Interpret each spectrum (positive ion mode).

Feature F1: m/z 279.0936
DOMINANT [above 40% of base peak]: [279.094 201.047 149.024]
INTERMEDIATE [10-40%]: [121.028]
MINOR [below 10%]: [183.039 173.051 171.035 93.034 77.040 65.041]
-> Composition C18H16OP+; not identified further. Much of the strong signal is not assigned to this ion. tR 2174 s.

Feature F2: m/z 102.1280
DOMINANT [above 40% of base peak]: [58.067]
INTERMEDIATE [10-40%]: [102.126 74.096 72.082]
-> Tentative composition C6H16N+. The call may need more than this one scan. Much of the strong signal is not assigned to this ion. tR 2175 s.

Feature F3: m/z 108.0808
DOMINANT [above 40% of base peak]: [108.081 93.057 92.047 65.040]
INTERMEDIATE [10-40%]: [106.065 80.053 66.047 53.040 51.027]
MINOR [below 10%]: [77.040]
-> Tentative composition C7H10N+. The call may need more than this one scan. tR 2175 s.

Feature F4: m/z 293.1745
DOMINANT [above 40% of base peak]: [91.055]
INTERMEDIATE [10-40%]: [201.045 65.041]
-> Ion C17H25O4+, likely [M+H]+ of C17H24O4; structure open. Likely class: Benzene and substituted derivatives. tR 2200 s.
Chance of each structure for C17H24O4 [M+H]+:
  10-oxo-10-phenylmethoxydecanoic acid, O=C(O)CCCCCCCCC(=O)OCc1ccccc1 0.08
  6-O-benzyl 1-O-butyl hexanedioate, CCCCOC(=O)CCCCC(=O)OCc1ccccc1 0.06
  none of these 0.86
Peak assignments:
  91.055: C7H7+

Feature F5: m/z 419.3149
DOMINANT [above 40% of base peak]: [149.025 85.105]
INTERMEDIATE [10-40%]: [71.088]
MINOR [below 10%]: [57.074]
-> Tentative composition C26H43O4+. This scan alone may not settle the call. Much of the strong signal is not assigned to this ion. tR 2211 s.

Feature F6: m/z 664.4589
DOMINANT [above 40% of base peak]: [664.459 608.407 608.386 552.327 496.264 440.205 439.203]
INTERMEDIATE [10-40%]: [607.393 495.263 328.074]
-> Tentative composition C42H64O4P+. What was isolated is the M+1 isotope of that ion. tR 2214 s.

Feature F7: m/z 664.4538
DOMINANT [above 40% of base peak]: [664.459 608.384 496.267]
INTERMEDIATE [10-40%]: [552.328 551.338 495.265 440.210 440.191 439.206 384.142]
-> Tentative composition C42H64O4P+. What was isolated is the M+1 isotope of that ion. tR 2216 s.

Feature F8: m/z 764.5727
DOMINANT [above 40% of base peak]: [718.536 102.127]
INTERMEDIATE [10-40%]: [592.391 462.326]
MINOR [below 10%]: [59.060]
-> Precursor loses C2H6O to 718.536. Fragments with one fitting formula: 102.127 C6H16N+, 59.060 C2H7N2+. No confident formula. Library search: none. tR 2216 s.

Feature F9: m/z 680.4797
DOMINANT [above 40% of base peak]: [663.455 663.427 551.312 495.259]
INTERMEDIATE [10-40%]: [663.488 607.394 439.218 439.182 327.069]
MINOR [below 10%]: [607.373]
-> Likely Tris(2,4-di-tert-butylphenyl)phosphate, CC(C)(C)c1ccc(OP(=O)(Oc2ccc(C(C)(C)C)cc2C(C)(C)C)Oc2ccc(C(C)(C)C)cc2C(C)(C)C)c(C(C)(C)C)c1 (C42H63O4P, [M+NH4]+). tR 2218 s.

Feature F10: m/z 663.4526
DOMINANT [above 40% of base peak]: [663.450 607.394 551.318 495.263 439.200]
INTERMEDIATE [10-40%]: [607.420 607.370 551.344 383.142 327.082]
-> Composition C42H64O4P+; not identified further. This scan alone may not settle the call. tR 2219 s.

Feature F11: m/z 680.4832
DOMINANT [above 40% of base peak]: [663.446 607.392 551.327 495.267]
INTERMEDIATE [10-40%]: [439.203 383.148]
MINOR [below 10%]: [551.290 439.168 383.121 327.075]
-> Composition C42H67NO4P+; not identified further. Likely class: Organic phosphoric acids and derivatives. tR 2222 s.
Peak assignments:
  439.203: C26H32O4P+
  495.267: C30H40O4P+
  551.327: C34H48O4P+
  607.392: C38H56O4P+ (C4H11N lost)

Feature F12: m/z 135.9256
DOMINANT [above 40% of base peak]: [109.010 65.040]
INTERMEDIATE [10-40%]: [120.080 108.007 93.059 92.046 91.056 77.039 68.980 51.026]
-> No confident formula. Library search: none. tR 2225 s.

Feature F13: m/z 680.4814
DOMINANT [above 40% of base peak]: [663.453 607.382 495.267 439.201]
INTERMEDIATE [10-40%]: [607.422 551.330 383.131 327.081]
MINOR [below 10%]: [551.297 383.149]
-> Likely Tris(2,4-di-tert-butylphenyl)phosphate, CC(C)(C)c1ccc(OP(=O)(Oc2ccc(C(C)(C)C)cc2C(C)(C)C)Oc2ccc(C(C)(C)C)cc2C(C)(C)C)c(C(C)(C)C)c1 (C42H63O4P, [M+NH4]+). Likely class: Organic phosphoric acids and derivatives. tR 2230 s.
Chance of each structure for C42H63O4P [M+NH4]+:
  Tris(2,4-di-tert-butylphenyl)phosphate, CC(C)(C)c1ccc(OP(=O)(Oc2ccc(C(C)(C)C)cc2C(C)(C)C)Oc2ccc(C(C)(C)C)cc2C(C)(C)C)c(C(C)(C)C)c1 0.82
  none of these 0.18
Peak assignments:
  439.201: C26H32O4P+
  495.267: C30H40O4P+
  551.330: C34H48O4P+
  663.453: C42H64O4P+ (NH3 lost)

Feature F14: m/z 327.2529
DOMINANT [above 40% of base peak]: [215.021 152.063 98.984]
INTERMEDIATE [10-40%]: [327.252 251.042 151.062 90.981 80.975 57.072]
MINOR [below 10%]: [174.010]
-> Tentative composition C19H35O4+. The call may need more than this one scan. Much of the strong signal is not assigned to this ion. tR 2234 s.

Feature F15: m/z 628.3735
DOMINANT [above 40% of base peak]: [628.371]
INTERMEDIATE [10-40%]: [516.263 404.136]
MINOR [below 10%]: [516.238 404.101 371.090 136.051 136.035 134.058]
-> [M+H]+ of C38H49N3O5; probably Bemotrizinol, CCCCC(CC)COc1ccc(-c2nc(-c3ccc(OC)cc3)nc(-c3ccc(OCC(CC)CCCC)cc3O)n2)c(O)c1 or a near isomer. tR 2241 s.
Chance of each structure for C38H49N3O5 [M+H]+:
  Bemotrizinol, CCCCC(CC)COc1ccc(-c2nc(-c3ccc(OC)cc3)nc(-c3ccc(OCC(CC)CCCC)cc3O)n2)c(O)c1 0.40
  CCCCCC(CC)Oc1cccc(-c2nc(-c3ccccc3OC)nc(-c3cccc(OC(CC)CCCCC)c3O)n2)c1O 0.04
  CCCCCCCCOc1ccc(-c2nc(-c3ccc(OC)cc3)nc(-c3ccc(OCCCCCCCC)cc3O)n2)c(O)c1 0.04
  none of these 0.52
Peak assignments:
  136.051: C6H6N3O+
  371.090: C23H15O5+
  404.136: C23H20N2O5+•
  628.371: precursor

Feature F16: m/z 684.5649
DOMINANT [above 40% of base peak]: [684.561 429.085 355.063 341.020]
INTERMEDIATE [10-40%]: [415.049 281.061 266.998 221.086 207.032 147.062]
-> Reads as siloxane background ion. tR 2242 s.

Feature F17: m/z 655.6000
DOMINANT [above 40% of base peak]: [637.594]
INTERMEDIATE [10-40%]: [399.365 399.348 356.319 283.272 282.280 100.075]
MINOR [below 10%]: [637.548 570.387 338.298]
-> Composition C39H79N2O5+; not identified further. This scan alone may not settle the call. tR 2270 s.

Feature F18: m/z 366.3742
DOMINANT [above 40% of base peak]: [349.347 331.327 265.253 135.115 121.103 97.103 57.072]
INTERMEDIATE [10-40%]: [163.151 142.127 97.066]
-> Precursor loses NH3 to 349.347. Fragments with one fitting formula: 97.066 C6H9O+. No confident formula. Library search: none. tR 2299 s.

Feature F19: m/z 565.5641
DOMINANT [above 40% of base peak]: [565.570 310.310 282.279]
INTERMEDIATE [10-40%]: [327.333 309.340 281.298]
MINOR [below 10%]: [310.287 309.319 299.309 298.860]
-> [M+H]+ of C36H72N2O2; probably N-[2-(hexadecanoylamino)ethyl]octadecanamide, CCCCCCCCCCCCCCCCCC(=O)NCCNC(=O)CCCCCCCCCCCCCCC or a near isomer. tR 2331 s.
Chance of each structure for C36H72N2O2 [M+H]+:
  N-[2-(hexadecanoylamino)ethyl]octadecanamide, CCCCCCCCCCCCCCCCCC(=O)NCCNC(=O)CCCCCCCCCCCCCCC 0.73
  none of these 0.27
Peak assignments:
  282.279: C18H36NO+
  310.310: C20H40NO+
  565.570: precursor

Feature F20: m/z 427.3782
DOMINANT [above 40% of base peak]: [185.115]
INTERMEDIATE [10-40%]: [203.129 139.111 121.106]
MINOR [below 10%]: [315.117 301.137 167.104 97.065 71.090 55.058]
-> Composition C26H51O4+; not identified further. This scan alone may not settle the call. Much of the strong signal is not assigned to this ion. tR 2336 s.

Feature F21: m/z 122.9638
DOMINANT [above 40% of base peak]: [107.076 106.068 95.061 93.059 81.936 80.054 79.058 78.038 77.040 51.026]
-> No confident formula. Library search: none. tR 2354 s.

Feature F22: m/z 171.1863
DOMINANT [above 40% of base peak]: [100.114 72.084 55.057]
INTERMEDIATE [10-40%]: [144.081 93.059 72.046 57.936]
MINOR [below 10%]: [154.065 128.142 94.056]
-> Tentative composition C10H23N2+. The call may need more than this one scan. Much of the strong signal is not assigned to this ion. tR 2384 s.

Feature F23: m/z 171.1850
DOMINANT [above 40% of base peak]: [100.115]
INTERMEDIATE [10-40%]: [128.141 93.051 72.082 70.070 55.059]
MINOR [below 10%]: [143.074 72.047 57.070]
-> Composition C10H23N2+; not identified further. This scan alone may not settle the call. Much of the strong signal is not assigned to this ion. tR 2388 s.

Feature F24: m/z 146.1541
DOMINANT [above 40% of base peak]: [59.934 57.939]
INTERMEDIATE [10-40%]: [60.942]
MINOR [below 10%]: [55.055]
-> Composition C8H20NO+; not identified further. Much of the strong signal is not assigned to this ion. tR 2390 s.

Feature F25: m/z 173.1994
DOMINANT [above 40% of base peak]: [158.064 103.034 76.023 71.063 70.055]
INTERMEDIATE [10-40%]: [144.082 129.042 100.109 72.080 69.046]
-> Fragments with one fitting formula: 72.080 C4H10N+. No confident formula. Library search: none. tR 2396 s.

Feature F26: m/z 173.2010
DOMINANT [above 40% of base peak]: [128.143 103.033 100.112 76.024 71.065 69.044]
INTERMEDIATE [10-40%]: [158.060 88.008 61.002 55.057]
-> Composition C10H25N2+; not identified further. This scan alone may not settle the call. tR 2399 s.

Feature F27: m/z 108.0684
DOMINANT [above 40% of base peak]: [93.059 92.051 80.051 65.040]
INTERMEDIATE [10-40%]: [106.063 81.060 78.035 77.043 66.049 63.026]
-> Fragments with one fitting formula: 65.040 C5H5+. No confident formula. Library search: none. tR 2399 s.

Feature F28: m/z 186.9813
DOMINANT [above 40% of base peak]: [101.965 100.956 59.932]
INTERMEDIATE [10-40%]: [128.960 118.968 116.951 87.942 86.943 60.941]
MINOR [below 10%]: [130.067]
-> Reads as inorganic or metal-containing ion. tR 2400 s.

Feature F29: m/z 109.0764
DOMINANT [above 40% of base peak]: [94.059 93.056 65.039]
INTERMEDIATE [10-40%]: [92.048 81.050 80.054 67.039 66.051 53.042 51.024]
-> Composition C6H9N2+; not identified further. This scan alone may not settle the call. Much of the strong signal is not assigned to this ion. tR 2400 s.

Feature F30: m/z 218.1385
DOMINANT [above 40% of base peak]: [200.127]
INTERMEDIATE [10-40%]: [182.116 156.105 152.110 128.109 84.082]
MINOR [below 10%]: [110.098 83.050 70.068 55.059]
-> Tentative composition C10H20NO4+. The call may need more than this one scan. tR 2401 s.

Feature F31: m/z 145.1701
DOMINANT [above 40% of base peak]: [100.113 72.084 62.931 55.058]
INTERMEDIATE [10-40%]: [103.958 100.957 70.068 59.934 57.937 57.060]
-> Ion C8H21N2+, likely [M+H]+ of C8H20N2; structure open. Much of the strong signal is not assigned to this ion. tR 2401 s.

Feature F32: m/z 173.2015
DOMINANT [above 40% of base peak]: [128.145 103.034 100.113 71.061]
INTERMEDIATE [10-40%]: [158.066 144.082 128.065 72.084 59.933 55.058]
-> Ion C10H25N2+, likely [M+H]+ of C10H24N2; structure open. Much of the strong signal is not assigned to this ion. tR 2402 s.

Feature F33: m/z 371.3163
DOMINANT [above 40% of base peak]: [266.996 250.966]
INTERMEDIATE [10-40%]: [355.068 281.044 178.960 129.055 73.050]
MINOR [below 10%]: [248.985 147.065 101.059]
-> Reads as siloxane background ion. tR 2402 s.

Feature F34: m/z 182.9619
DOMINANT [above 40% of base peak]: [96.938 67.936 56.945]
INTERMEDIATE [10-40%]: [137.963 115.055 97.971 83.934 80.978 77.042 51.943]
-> Reads as inorganic or metal-containing ion. tR 2403 s.

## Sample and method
Source given for the study: vinegar
Mass spectrometer: Agilent 5977B,  TripleTOF5600
Run details: material: commercial vinegar
Dataset: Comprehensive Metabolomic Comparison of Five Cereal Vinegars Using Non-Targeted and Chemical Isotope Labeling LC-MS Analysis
